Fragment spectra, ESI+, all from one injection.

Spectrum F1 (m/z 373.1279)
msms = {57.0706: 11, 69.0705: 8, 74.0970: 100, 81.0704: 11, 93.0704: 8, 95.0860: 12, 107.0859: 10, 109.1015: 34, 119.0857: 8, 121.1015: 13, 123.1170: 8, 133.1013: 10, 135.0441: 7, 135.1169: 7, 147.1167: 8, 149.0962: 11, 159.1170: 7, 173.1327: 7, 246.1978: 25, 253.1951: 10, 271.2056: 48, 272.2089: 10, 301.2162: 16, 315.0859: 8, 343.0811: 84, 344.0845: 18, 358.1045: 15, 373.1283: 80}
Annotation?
Ion C20H21O7+, likely [M+H]+ of C20H20O7; structure open. Observed at 9.5 min.

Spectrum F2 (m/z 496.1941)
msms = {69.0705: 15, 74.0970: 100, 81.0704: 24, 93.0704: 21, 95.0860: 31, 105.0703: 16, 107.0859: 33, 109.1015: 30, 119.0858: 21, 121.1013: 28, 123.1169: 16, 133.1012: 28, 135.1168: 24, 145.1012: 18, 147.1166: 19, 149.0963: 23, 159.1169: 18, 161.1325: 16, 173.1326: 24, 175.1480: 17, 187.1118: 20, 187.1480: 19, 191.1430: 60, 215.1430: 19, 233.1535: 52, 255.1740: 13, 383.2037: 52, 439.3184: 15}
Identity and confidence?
Fragments with one fitting formula: 173.1326 C13H17+, 161.1325 C12H17+, 159.1169 C12H15+, 149.0963 C10H13O+, 147.1166 C11H15+, 145.1012 C11H13+, 135.1168 C10H15+, 133.1012 C10H13+, 123.1169 C9H15+, 121.1013 C9H13+, 119.0858 C9H11+, 109.1015 C8H13+, 107.0859 C8H11+, 105.0703 C8H9+, 95.0860 C7H11+, 93.0704 C7H9+, 81.0704 C6H9+, 74.0970 C4H12N+. Formula candidates: C25H31NNaO8+, score 0.23. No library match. Observed at 9.5 min.

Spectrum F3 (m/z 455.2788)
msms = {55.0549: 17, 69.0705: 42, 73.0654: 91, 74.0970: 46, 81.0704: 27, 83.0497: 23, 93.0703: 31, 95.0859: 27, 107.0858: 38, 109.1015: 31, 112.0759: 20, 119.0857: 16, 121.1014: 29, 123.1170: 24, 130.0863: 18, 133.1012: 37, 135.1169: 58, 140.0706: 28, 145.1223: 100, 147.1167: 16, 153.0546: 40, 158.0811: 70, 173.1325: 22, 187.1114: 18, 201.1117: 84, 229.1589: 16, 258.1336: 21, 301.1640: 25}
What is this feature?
Ion formula probably C28H39O5+. Observed at 9.5 min.
Fragment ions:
- 229.1589 C16H21O+
- 201.1117 C10H17O4+
- 187.1114 C13H15O+
- 173.1325 C13H17+
- 153.0546 C8H9O3+
- 147.1167 C11H15+
- 145.1223 C8H17O2+
- 135.1169 C10H15+
- 133.1012 C10H13+
- 123.1170 C9H15+
- 121.1014 C9H13+
- 119.0857 C9H11+
- 109.1015 C8H13+
- 107.0858 C8H11+
- 95.0859 C7H11+
- 93.0703 C7H9+
- 83.0497 C5H7O+
- 81.0704 C6H9+
- 73.0654 C4H9O+
- 69.0705 C5H9+
- 55.0549 C4H7+

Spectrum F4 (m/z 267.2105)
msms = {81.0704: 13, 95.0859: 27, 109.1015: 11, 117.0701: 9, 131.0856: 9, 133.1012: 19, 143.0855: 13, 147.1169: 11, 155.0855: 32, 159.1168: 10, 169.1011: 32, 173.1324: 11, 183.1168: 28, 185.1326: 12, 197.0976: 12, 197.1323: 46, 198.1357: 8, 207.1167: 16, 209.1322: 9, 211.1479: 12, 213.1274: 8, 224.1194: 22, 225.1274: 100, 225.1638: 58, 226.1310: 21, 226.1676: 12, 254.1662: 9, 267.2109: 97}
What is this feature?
Ion formula C20H27+; adduct and structure open. Observed at 9.5 min.
Fragment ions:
- 267.2109 C20H27+ (precursor)
- 225.1638 C17H21+ (C3H6 lost)
- 211.1479 C16H19+ (C4H8 lost)
- 209.1322 C16H17+ (C4H10 lost)
- 197.1323 C15H17+ (C5H10 lost)
- 185.1326 C14H17+ (C6H10 lost)
- 183.1168 C14H15+ (C6H12 lost)
- 173.1324 C13H17+ (C7H10 lost)
- 169.1011 C13H13+ (C7H14 lost)
- 159.1168 C12H15+
- 155.0855 C12H11+
- 147.1169 C11H15+
- 143.0855 C11H11+
- 133.1012 C10H13+
- 131.0856 C10H11+
- 117.0701 C9H9+
- 109.1015 C8H13+
- 95.0859 C7H11+
- 81.0704 C6H9+

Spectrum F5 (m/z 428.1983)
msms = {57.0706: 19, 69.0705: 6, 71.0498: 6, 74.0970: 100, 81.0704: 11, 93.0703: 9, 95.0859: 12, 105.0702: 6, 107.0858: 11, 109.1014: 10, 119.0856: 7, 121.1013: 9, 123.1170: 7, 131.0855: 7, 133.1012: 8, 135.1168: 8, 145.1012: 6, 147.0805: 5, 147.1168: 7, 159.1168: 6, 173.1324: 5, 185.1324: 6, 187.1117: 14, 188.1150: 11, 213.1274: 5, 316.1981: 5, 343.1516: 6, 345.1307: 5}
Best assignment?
Formula candidates: C24H31NO4P+, score 0.69; C25H31ClNO3+, score 0.09. The first would be C24H30NO4P as [M+H]+. Under C24H31NO4P+: main product ions: 213.1274 C15H17O+, 187.1117 C13H15O+, 185.1324 C14H17+, 173.1324 C13H17+, 159.1168 C12H15+, 147.1168 C11H15+, 147.0805 C10H11O+, 145.1012 C11H13+, 135.1168 C10H15+, 133.1012 C10H13+, 131.0855 C10H11+, 123.1170 C9H15+, 121.1013 C9H13+, 119.0856 C9H11+, 109.1014 C8H13+, 107.0858 C8H11+, 105.0702 C8H9+, 95.0859 C7H11+, 93.0703 C7H9+, 81.0704 C6H9+, 74.0970 C4H12N+, 71.0498 C4H7O+, 69.0705 C5H9+, 57.0706 C4H9+. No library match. Observed at 9.6 min.

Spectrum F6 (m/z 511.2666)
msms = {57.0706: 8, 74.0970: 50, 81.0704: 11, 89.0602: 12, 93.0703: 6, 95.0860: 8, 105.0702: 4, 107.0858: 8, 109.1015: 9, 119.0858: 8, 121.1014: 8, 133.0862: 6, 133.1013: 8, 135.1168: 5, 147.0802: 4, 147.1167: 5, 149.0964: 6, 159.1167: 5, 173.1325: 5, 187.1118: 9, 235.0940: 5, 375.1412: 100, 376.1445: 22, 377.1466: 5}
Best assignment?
Fragments with one fitting formula: 149.0964 C10H13O+, 135.1168 C10H15+, 133.1013 C10H13+, 133.0862 C6H13O3+, 121.1014 C9H13+, 119.0858 C9H11+, 109.1015 C8H13+, 107.0858 C8H11+, 95.0860 C7H11+, 93.0703 C7H9+, 89.0602 C4H9O2+, 81.0704 C6H9+, 74.0970 C4H12N+. No confident formula. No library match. Observed at 9.6 min.

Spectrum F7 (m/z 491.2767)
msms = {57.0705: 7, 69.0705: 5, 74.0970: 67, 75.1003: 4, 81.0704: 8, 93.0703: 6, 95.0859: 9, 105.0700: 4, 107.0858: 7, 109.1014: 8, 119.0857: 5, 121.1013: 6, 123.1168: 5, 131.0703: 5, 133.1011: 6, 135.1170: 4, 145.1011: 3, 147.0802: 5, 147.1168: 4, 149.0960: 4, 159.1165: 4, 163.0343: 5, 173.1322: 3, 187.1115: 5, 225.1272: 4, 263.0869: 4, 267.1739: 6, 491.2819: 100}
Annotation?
Fragments with one fitting formula: 149.0960 C10H13O+, 147.1168 C11H15+, 135.1170 C10H15+, 133.1011 C10H13+, 131.0703 C6H11O3+, 123.1168 C9H15+, 121.1013 C9H13+, 119.0857 C9H11+, 109.1014 C8H13+, 107.0858 C8H11+, 105.0700 C8H9+, 95.0859 C7H11+, 93.0703 C7H9+, 81.0704 C6H9+, 74.0970 C4H12N+, 69.0705 C5H9+. No confident formula. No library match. Observed at 9.6 min.

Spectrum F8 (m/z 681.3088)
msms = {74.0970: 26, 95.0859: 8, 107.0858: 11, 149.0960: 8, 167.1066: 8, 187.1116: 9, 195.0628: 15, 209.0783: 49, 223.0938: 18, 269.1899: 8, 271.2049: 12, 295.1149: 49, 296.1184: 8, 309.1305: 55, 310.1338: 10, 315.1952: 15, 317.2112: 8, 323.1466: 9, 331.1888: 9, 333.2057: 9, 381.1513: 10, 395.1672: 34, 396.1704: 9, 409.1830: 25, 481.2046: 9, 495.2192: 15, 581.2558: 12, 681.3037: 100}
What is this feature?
Fragments with one fitting formula: 149.0960 C10H13O+, 107.0858 C8H11+, 95.0859 C7H11+, 74.0970 C4H12N+. No confident formula. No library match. Observed at 9.6 min.

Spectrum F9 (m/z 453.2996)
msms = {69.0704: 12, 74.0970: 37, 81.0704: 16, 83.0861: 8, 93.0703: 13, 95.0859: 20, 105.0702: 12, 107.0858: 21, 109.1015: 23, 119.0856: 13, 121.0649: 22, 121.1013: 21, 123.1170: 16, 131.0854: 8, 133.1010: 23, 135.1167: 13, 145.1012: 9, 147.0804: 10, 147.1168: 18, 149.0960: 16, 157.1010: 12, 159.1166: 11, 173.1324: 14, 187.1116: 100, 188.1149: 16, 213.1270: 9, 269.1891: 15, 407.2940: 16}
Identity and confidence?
Ion C29H41O4+, likely [M+H]+ of C29H40O4; structure open. Observed at 9.6 min.
Fragment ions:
- 407.2940 C28H39O2+ (CH2O2 lost)
- 213.1270 C15H17O+
- 187.1116 C13H15O+
- 173.1324 C13H17+
- 159.1166 C12H15+
- 157.1010 C12H13+
- 149.0960 C10H13O+
- 147.1168 C11H15+
- 147.0804 C10H11O+
- 145.1012 C11H13+
- 135.1167 C10H15+
- 133.1010 C10H13+
- 131.0854 C10H11+
- 123.1170 C9H15+
- 121.1013 C9H13+
- 121.0649 C8H9O+
- 119.0856 C9H11+
- 109.1015 C8H13+
- 107.0858 C8H11+
- 105.0702 C8H9+
- 95.0859 C7H11+
- 93.0703 C7H9+
- 83.0861 C6H11+
- 81.0704 C6H9+
- 69.0704 C5H9+
Chance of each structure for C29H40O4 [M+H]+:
- CC1=C(O)C(O)C=C2C1=CC=C1C2(C)CCC2(C)C3CC(C)(C(=O)O)CCC3(C)CCC12C 33%
- not listed 67%

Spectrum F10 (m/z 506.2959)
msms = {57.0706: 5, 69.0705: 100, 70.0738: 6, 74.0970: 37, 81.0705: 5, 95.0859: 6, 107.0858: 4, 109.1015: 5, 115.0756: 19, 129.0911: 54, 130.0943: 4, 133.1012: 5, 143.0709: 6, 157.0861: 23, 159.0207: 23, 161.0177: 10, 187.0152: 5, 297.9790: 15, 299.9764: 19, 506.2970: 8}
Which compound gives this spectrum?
Ion formula probably C24H44NO10+. This spectrum alone may not be enough to confirm it. Observed at 9.6 min.
Fragment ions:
- 506.2970 C24H44NO10+ (precursor)
- 157.0861 C8H13O3+
- 143.0709 C7H11O3+
- 133.1012 C10H13+
- 129.0911 C7H13O2+
- 115.0756 C6H11O2+
- 109.1015 C8H13+
- 107.0858 C8H11+
- 95.0859 C7H11+
- 81.0705 C6H9+
- 69.0705 C5H9+
- 57.0706 C4H9+

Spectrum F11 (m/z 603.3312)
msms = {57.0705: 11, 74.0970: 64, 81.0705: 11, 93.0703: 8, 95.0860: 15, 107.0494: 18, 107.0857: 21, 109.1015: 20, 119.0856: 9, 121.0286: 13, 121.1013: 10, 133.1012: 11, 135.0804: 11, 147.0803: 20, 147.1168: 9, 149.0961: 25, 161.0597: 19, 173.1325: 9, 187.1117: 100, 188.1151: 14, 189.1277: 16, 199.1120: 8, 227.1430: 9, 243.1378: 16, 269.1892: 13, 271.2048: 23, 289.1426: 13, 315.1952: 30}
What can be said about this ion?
Fragments with one fitting formula: 173.1325 C13H17+, 149.0961 C10H13O+, 147.1168 C11H15+, 147.0803 C10H11O+, 135.0804 C9H11O+, 133.1012 C10H13+, 121.1013 C9H13+, 119.0856 C9H11+, 109.1015 C8H13+, 107.0857 C8H11+, 107.0494 C7H7O+, 95.0860 C7H11+, 93.0703 C7H9+, 81.0705 C6H9+, 74.0970 C4H12N+. No confident formula. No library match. Observed at 9.7 min.

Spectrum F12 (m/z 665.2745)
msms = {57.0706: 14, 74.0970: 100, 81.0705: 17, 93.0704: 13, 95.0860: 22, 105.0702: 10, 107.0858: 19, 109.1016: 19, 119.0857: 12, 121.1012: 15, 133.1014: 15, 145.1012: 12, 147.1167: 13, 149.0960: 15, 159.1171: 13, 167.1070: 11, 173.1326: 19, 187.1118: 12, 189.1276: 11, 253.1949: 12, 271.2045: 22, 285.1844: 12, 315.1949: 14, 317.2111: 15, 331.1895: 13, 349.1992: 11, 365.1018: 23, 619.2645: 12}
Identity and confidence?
Fragments with one fitting formula: 173.1326 C13H17+, 167.1070 C10H15O2+, 159.1171 C12H15+, 149.0960 C10H13O+, 147.1167 C11H15+, 145.1012 C11H13+, 133.1014 C10H13+, 121.1012 C9H13+, 119.0857 C9H11+, 109.1016 C8H13+, 107.0858 C8H11+, 105.0702 C8H9+, 95.0860 C7H11+, 93.0704 C7H9+. No confident formula. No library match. Observed at 9.7 min.

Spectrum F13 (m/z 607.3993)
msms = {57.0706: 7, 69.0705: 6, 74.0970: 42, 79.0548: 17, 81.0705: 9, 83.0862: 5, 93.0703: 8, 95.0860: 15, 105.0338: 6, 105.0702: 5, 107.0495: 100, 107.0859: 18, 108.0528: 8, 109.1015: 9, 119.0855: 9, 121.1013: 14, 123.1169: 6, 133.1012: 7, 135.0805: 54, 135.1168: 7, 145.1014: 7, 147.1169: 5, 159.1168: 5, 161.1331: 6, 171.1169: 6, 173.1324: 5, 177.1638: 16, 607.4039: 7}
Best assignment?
Fragments with one fitting formula: 173.1324 C13H17+, 171.1169 C13H15+, 161.1331 C12H17+, 145.1014 C11H13+, 135.1168 C10H15+, 135.0805 C9H11O+, 133.1012 C10H13+, 123.1169 C9H15+, 121.1013 C9H13+, 119.0855 C9H11+, 109.1015 C8H13+, 107.0859 C8H11+, 107.0495 C7H7O+, 105.0702 C8H9+, 95.0860 C7H11+, 93.0703 C7H9+, 81.0705 C6H9+, 79.0548 C6H7+. No confident formula. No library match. Observed at 9.7 min.

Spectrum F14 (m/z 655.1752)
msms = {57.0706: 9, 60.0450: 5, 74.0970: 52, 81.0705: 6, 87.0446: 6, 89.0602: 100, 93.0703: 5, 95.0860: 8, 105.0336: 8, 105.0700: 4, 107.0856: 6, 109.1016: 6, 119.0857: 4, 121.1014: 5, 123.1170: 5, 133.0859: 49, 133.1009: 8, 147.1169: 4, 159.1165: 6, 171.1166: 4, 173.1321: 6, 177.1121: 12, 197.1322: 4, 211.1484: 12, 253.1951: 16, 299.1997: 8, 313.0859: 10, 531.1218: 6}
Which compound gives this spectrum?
Fragments with one fitting formula: 133.0859 C6H13O3+, 109.1016 C8H13+, 107.0856 C8H11+, 95.0860 C7H11+, 93.0703 C7H9+, 89.0602 C4H9O2+, 87.0446 C4H7O2+, 81.0705 C6H9+, 74.0970 C4H12N+. Commonly read as 133.0859 (polyethylene glycol unit), 89.0602 (polyethylene glycol unit), though other structures fit. No confident formula. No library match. Observed at 9.7 min.

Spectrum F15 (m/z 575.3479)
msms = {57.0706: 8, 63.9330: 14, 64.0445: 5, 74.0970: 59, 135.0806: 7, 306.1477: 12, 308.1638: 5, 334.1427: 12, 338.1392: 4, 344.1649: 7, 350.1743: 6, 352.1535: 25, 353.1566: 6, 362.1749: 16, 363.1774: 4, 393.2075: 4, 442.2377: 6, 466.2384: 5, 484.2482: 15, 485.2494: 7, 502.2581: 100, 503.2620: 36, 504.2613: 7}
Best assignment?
Fragments with one fitting formula: 135.0806 C9H11O+, 74.0970 C4H12N+. No confident formula. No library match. Observed at 9.8 min.

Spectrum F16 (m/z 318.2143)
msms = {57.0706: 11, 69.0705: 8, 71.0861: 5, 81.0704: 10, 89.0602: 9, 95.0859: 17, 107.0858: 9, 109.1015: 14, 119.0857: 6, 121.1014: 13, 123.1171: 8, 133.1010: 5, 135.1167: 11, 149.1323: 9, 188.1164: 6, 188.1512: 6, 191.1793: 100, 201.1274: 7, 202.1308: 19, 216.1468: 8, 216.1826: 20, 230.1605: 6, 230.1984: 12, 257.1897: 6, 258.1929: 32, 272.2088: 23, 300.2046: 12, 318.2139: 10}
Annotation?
Ion formula C20H29O3+; adduct and structure open. The selected precursor is its M+1 isotope peak. Observed at 9.8 min.

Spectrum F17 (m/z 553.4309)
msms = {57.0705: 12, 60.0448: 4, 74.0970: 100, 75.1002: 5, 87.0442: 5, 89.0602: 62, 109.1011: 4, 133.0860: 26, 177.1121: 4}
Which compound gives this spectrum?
Ion formula probably C29H61O9+. This ion alone may not settle the call. Observed at 9.8 min.
Fragment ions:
- 177.1121 C8H17O4+
- 133.0860 C6H13O3+
- 109.1011 C8H13+
- 89.0602 C4H9O2+
- 87.0442 C4H7O2+
- 57.0705 C4H9+

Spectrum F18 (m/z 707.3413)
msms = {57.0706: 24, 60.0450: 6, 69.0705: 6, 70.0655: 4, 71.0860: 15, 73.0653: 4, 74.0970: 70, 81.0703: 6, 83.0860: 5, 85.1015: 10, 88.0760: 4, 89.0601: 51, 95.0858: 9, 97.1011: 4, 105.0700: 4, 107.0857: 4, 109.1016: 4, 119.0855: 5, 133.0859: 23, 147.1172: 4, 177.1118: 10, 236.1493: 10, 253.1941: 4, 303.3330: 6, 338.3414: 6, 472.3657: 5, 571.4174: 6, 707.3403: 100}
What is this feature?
Fragments with one fitting formula: 147.1172 C11H15+, 133.0859 C6H13O3+, 119.0855 C9H11+, 109.1016 C8H13+, 107.0857 C8H11+, 105.0700 C8H9+, 97.1011 C7H13+, 95.0858 C7H11+, 89.0601 C4H9O2+, 88.0760 C4H10NO+, 85.1015 C6H13+, 83.0860 C6H11+, 81.0703 C6H9+, 74.0970 C4H12N+, 73.0653 C4H9O+, 71.0860 C5H11+, 70.0655 C4H8N+. Commonly read as 133.0859 (polyethylene glycol unit), 89.0601 (polyethylene glycol unit), though other structures fit. No confident formula. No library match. Observed at 10.0 min.

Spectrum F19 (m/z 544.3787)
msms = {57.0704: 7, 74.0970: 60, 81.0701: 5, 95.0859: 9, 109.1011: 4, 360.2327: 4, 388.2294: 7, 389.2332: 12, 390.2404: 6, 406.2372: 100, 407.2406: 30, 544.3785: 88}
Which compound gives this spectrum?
Fragments with one fitting formula: 95.0859 C7H11+, 81.0701 C6H9+, 74.0970 C4H12N+, 57.0704 C4H9+. No confident formula. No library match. Observed at 10.0 min.

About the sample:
Source given for the study: environmental samples
Acquired on: Q Exactive HF
Preparation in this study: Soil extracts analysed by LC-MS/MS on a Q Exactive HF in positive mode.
Method: positive mode LC-MS/MS, Q Exactive HF
Material: forest soil
Setting: forest
Project: Tuebingen Forest Soil Meta-Metabolome
